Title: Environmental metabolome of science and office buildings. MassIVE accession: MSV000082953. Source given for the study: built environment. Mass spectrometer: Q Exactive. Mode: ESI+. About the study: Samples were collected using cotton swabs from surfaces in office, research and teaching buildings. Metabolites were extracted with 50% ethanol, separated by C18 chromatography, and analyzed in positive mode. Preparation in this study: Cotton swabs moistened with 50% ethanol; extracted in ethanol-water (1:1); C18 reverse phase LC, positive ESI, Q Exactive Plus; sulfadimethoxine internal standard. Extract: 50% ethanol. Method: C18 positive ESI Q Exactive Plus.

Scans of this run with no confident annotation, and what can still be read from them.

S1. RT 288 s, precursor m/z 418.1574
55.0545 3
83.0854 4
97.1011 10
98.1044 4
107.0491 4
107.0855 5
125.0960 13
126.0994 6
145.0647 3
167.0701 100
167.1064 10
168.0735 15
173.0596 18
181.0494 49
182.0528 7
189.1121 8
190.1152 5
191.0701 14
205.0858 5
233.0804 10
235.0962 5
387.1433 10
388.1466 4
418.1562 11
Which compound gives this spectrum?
Best ion formula, uncertain: C22H25O8+. What was isolated is the M+1 isotope of that ion. Confidence 0.86.

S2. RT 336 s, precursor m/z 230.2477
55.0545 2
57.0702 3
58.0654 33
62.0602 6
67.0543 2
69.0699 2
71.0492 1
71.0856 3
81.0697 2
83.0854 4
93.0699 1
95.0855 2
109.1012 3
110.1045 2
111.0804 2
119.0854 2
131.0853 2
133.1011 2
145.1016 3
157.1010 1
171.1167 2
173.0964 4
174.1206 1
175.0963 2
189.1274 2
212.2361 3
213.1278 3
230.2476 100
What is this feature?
Ion C14H32NO+, likely [M+H]+ of C14H31NO; structure open. Confidence 0.82.
Annotated peaks: m/z 55.0545 C4H7+ (loss of C10H25NO) | m/z 57.0702 C4H9+ (loss of C10H23NO) | m/z 58.0654 C3H8N+ (loss of C11H24O) | m/z 62.0602 C2H8NO+ (loss of C12H24) | m/z 67.0543 C5H7+ (loss of C9H25NO) | m/z 69.0699 C5H9+ (loss of C9H23NO) | m/z 71.0856 C5H11+ (loss of C9H21NO) | m/z 81.0697 C6H9+ (loss of C8H23NO) | m/z 83.0854 C6H11+ (loss of C8H21NO) | m/z 95.0855 C7H11+ (loss of C7H21NO) | m/z 109.1012 C8H13+ (loss of C6H19NO) | m/z 212.2361 C14H30N+ (loss of H2O) | m/z 230.2476 precursor

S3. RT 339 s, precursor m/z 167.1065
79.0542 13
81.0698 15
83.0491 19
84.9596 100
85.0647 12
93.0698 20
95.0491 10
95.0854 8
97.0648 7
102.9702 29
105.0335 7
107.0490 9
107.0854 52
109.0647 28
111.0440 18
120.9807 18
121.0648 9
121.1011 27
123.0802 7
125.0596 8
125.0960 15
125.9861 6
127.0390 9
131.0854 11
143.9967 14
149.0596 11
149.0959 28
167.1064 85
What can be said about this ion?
Ion C10H15O2+, likely [M+H]+ of C10H14O2; structure open. Confidence 0.82.
Annotated peaks: m/z 79.0542 C6H7+ (loss of C4H8O2) | m/z 81.0698 C6H9+ (loss of C4H6O2) | m/z 83.0491 C5H7O+ (loss of C5H8O) | m/z 85.0647 C5H9O+ (loss of C5H6O) | m/z 93.0698 C7H9+ (loss of C3H6O2) | m/z 95.0491 C6H7O+ (loss of C4H8O) | m/z 95.0854 C7H11+ (loss of C3H4O2) | m/z 97.0648 C6H9O+ (loss of C4H6O) | m/z 105.0335 C7H5O+ (loss of C3H10O) | m/z 107.0490 C7H7O+ (loss of C3H8O) | m/z 107.0854 C8H11+ (loss of C2H4O2) | m/z 109.0647 C7H9O+ (loss of C3H6O) | m/z 111.0440 C6H7O2+ (loss of C4H8) | m/z 121.0648 C8H9O+ (loss of C2H6O) | m/z 121.1011 C9H13+ (loss of CH2O2) | m/z 123.0802 C8H11O+ (loss of C2H4O) | m/z 125.0596 C7H9O2+ (loss of C3H6) | m/z 131.0854 C10H11+ (loss of 2 H2O) | m/z 149.0959 C10H13O+ (loss of H2O) | m/z 167.1064 precursor

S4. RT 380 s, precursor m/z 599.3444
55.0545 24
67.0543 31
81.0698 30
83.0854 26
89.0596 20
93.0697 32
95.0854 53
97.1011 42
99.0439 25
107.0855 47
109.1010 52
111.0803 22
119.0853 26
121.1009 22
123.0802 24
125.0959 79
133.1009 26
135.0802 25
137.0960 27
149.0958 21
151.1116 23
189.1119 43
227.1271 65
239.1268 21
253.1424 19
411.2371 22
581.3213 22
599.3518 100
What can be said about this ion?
Fragments with one fitting formula: 151.1116 C10H15O+, 149.0958 C10H13O+, 137.0960 C9H13O+, 135.0802 C9H11O+, 133.1009 C10H13+, 123.0802 C8H11O+, 121.1009 C9H13+, 119.0853 C9H11+, 111.0803 C7H11O+, 109.1010 C8H13+, 107.0855 C8H11+, 99.0439 C5H7O2+, 97.1011 C7H13+, 95.0854 C7H11+, 93.0697 C7H9+, 89.0596 C4H9O2+, 83.0854 C6H11+, 81.0698 C6H9+, 67.0543 C5H7+, 55.0545 C4H7+. Often a marker: 89.0596 (polyethylene glycol unit); isomers are possible. Formula candidates: C32H47N4O7+ 0.09.

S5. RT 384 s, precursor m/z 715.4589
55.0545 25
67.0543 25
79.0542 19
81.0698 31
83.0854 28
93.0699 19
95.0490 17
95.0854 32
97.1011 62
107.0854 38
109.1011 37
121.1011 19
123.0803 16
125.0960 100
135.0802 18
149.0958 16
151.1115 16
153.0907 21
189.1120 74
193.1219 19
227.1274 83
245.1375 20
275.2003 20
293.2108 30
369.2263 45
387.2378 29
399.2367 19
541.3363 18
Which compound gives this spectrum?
Fragments with one fitting formula: 151.1115 C10H15O+, 149.0958 C10H13O+, 135.0802 C9H11O+, 123.0803 C8H11O+, 121.1011 C9H13+, 109.1011 C8H13+, 107.0854 C8H11+, 97.1011 C7H13+, 95.0854 C7H11+, 95.0490 C6H7O+, 93.0699 C7H9+, 83.0854 C6H11+, 81.0698 C6H9+, 79.0542 C6H7+, 67.0543 C5H7+, 55.0545 C4H7+. Formula candidates: C33H67N2O14+ 0.11.

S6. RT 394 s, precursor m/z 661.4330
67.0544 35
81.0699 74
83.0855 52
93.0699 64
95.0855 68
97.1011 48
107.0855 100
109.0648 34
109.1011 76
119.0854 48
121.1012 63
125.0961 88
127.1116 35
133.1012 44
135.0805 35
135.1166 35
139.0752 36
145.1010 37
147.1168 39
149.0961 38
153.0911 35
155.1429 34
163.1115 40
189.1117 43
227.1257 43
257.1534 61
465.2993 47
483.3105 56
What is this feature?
Fragments with one fitting formula: 163.1115 C11H15O+, 155.1429 C10H19O+, 153.0911 C9H13O2+, 149.0961 C10H13O+, 147.1168 C11H15+, 145.1010 C11H13+, 139.0752 C8H11O2+, 135.1166 C10H15+, 135.0805 C9H11O+, 133.1012 C10H13+, 127.1116 C8H15O+, 121.1012 C9H13+, 119.0854 C9H11+, 109.1011 C8H13+, 109.0648 C7H9O+, 107.0855 C8H11+, 97.1011 C7H13+, 95.0855 C7H11+, 93.0699 C7H9+, 83.0855 C6H11+, 81.0699 C6H9+, 67.0544 C5H7+.

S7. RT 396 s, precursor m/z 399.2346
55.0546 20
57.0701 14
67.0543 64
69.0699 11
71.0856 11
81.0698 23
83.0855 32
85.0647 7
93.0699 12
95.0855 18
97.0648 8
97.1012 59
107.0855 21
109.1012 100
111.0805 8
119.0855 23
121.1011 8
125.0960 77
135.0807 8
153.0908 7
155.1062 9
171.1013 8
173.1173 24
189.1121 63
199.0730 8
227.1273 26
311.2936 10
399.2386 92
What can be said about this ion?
Fragments with one fitting formula: 173.1173 C9H17O3+, 171.1013 C9H15O3+, 155.1062 C9H15O2+, 153.0908 C9H13O2+, 135.0807 C9H11O+, 121.1011 C9H13+, 119.0855 C9H11+, 111.0805 C7H11O+, 109.1012 C8H13+, 107.0855 C8H11+, 97.1012 C7H13+, 97.0648 C6H9O+, 95.0855 C7H11+, 93.0699 C7H9+, 85.0647 C5H9O+, 83.0855 C6H11+, 81.0698 C6H9+, 71.0856 C5H11+, 69.0699 C5H9+, 67.0543 C5H7+, 57.0701 C4H9+, 55.0546 C4H7+. Formula candidates: C19H36NaO7+ 0.09.

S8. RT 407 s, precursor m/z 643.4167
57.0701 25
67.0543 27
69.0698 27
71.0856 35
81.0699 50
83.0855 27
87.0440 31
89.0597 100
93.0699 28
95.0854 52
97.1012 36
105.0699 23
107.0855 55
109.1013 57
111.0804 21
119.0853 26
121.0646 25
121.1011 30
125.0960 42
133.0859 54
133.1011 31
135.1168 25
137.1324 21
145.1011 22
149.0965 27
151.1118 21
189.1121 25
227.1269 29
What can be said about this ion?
Fragments with one fitting formula: 151.1118 C10H15O+, 145.1011 C11H13+, 137.1324 C10H17+, 135.1168 C10H15+, 133.1011 C10H13+, 133.0859 C6H13O3+, 121.1011 C9H13+, 121.0646 C8H9O+, 119.0853 C9H11+, 111.0804 C7H11O+, 109.1013 C8H13+, 107.0855 C8H11+, 105.0699 C8H9+, 97.1012 C7H13+, 95.0854 C7H11+, 93.0699 C7H9+, 89.0597 C4H9O2+, 87.0440 C4H7O2+, 83.0855 C6H11+, 81.0699 C6H9+, 71.0856 C5H11+, 69.0698 C5H9+, 67.0543 C5H7+, 57.0701 C4H9+. Often a marker: 133.0859 (polyethylene glycol unit), 89.0597 (polyethylene glycol unit); isomers are possible. Formula candidates: C33H59N2O10+ 0.25.

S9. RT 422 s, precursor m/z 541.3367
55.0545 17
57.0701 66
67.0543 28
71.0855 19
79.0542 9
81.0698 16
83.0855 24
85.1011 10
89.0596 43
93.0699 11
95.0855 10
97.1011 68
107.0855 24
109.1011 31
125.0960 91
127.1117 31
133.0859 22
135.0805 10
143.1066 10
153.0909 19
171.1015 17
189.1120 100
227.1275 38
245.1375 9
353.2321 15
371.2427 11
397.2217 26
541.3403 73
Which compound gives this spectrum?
Formula candidates: C29H49O9+ 0.85. Assuming C29H49O9+: fragment formulas: 397.2217 C21H33O7+, 371.2427 C20H35O6+, 353.2321 C20H33O5+, 245.1375 C12H21O5+, 227.1275 C12H19O4+, 189.1120 C9H17O4+, 171.1015 C9H15O3+, 153.0909 C9H13O2+, 143.1066 C8H15O2+, 135.0805 C9H11O+, 133.0859 C6H13O3+, 127.1117 C8H15O+, 109.1011 C8H13+, 107.0855 C8H11+, 97.1011 C7H13+, 95.0855 C7H11+, 93.0699 C7H9+, 89.0596 C4H9O2+, 85.1011 C6H13+, 83.0855 C6H11+, 81.0698 C6H9+, 79.0542 C6H7+, 71.0855 C5H11+, 67.0543 C5H7+, 57.0701 C4H9+, 55.0545 C4H7+.

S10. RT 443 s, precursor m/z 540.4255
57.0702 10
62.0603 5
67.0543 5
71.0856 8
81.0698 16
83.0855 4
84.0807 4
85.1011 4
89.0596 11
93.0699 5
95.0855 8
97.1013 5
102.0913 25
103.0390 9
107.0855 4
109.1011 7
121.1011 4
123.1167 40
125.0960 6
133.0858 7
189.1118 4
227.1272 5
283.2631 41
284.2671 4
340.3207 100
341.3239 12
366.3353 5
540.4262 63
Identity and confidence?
The ion is C31H58NO6+. A better scan would help confirm this. Confidence 0.97.
Annotated peaks: m/z 57.0702 C4H9+ | m/z 62.0603 C2H8NO+ | m/z 67.0543 C5H7+ | m/z 71.0856 C5H11+ | m/z 81.0698 C6H9+ | m/z 84.0807 C5H10N+ | m/z 85.1011 C6H13+ | m/z 93.0699 C7H9+ | m/z 95.0855 C7H11+ | m/z 97.1013 C7H13+ | m/z 102.0913 C5H12NO+ | m/z 103.0390 C4H7O3+ | m/z 107.0855 C8H11+ | m/z 109.1011 C8H13+ | m/z 123.1167 C9H15+ | m/z 189.1118 C9H17O4+ | m/z 227.1272 C12H19O4+ | m/z 283.2631 C18H35O2+ | m/z 340.3207 C21H42NO2+ | m/z 366.3353 C23H44NO2+ (loss of C8H14O4) | m/z 540.4262 precursor

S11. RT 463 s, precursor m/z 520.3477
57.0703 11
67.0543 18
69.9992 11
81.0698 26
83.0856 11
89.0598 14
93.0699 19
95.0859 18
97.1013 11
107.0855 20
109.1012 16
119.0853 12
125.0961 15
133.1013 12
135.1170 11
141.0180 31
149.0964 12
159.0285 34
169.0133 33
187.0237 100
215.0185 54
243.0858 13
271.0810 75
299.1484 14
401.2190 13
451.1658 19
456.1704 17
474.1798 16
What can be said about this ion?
Fragments with one fitting formula: 159.0285 C6H7O5+, 149.0964 C10H13O+, 141.0180 C6H5O4+, 135.1170 C10H15+, 133.1013 C10H13+, 119.0853 C9H11+, 109.1012 C8H13+, 107.0855 C8H11+, 97.1013 C7H13+, 95.0859 C7H11+, 93.0699 C7H9+, 89.0598 C4H9O2+, 83.0856 C6H11+, 81.0698 C6H9+, 67.0543 C5H7+, 57.0703 C4H9+.

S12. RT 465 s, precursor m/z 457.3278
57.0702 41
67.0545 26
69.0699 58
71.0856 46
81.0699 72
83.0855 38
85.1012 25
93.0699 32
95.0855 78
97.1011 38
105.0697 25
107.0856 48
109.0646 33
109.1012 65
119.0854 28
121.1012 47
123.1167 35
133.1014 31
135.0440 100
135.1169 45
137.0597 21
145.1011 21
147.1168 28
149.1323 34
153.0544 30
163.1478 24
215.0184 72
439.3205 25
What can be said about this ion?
Fragments with one fitting formula: 163.1478 C12H19+, 153.0544 C8H9O3+, 149.1323 C11H17+, 147.1168 C11H15+, 145.1011 C11H13+, 137.0597 C8H9O2+, 135.1169 C10H15+, 133.1014 C10H13+, 123.1167 C9H15+, 121.1012 C9H13+, 119.0854 C9H11+, 109.1012 C8H13+, 109.0646 C7H9O+, 107.0856 C8H11+, 105.0697 C8H9+, 97.1011 C7H13+, 95.0855 C7H11+, 93.0699 C7H9+, 85.1012 C6H13+, 83.0855 C6H11+, 81.0699 C6H9+, 71.0856 C5H11+, 69.0699 C5H9+, 67.0545 C5H7+, 57.0702 C4H9+.

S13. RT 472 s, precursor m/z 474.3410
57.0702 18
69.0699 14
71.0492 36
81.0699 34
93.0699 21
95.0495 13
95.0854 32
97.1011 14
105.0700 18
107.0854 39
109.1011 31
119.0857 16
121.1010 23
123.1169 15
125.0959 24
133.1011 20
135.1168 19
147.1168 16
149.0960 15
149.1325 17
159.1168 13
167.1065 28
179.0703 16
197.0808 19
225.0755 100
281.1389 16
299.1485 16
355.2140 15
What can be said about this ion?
Fragments with one fitting formula: 167.1065 C10H15O2+, 159.1168 C12H15+, 149.1325 C11H17+, 149.0960 C10H13O+, 147.1168 C11H15+, 135.1168 C10H15+, 133.1011 C10H13+, 123.1169 C9H15+, 121.1010 C9H13+, 119.0857 C9H11+, 109.1011 C8H13+, 107.0854 C8H11+, 105.0700 C8H9+, 97.1011 C7H13+, 95.0854 C7H11+, 95.0495 C6H7O+, 93.0699 C7H9+, 81.0699 C6H9+, 71.0492 C4H7O+, 69.0699 C5H9+, 57.0702 C4H9+.

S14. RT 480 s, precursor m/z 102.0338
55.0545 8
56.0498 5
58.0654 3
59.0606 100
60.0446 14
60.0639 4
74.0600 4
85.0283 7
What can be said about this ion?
No confident match or formula.

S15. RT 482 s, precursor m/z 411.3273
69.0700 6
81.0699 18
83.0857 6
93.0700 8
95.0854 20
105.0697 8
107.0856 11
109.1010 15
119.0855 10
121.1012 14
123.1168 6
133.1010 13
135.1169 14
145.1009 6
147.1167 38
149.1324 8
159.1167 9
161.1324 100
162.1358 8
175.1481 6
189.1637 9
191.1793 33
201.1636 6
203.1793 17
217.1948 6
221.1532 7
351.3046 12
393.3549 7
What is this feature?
Best ion formula, uncertain: C28H43O2+. Confidence 0.50.
Annotated peaks: m/z 69.0700 C5H9+ | m/z 81.0699 C6H9+ | m/z 83.0857 C6H11+ | m/z 93.0700 C7H9+ | m/z 95.0854 C7H11+ | m/z 105.0697 C8H9+ | m/z 107.0856 C8H11+ | m/z 109.1010 C8H13+ | m/z 119.0855 C9H11+ | m/z 121.1012 C9H13+ | m/z 123.1168 C9H15+ | m/z 133.1010 C10H13+ | m/z 135.1169 C10H15+ | m/z 145.1009 C11H13+ | m/z 147.1167 C11H15+ | m/z 149.1324 C11H17+ | m/z 159.1167 C12H15+ | m/z 161.1324 C12H17+ | m/z 175.1481 C13H19+ | m/z 189.1637 C14H21+ | m/z 191.1793 C14H23+ | m/z 201.1636 C15H21+ | m/z 203.1793 C15H23+ | m/z 217.1948 C16H25+ (loss of C12H18O2) | m/z 221.1532 C14H21O2+ (loss of C14H22) | m/z 351.3046 C26H39+ (loss of C2H4O2)
